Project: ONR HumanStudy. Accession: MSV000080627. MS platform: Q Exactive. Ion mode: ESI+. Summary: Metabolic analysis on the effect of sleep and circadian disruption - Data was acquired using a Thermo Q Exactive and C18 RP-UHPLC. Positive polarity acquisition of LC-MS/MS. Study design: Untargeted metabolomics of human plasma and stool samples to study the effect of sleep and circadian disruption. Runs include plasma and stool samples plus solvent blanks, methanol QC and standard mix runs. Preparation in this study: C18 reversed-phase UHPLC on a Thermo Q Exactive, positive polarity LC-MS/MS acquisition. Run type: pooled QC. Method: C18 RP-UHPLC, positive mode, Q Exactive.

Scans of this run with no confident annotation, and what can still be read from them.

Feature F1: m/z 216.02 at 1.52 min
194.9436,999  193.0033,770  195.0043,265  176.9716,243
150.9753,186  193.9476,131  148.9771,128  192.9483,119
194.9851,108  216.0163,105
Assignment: Reads as inorganic or metal-containing ion.

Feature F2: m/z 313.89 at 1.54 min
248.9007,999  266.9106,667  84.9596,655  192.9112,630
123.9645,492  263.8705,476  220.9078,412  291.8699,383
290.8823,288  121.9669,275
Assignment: Reads as inorganic or metal-containing ion.

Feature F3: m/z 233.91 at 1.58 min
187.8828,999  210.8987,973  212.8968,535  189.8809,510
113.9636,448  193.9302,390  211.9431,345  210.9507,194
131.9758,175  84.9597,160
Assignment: Reads as inorganic or metal-containing ion.
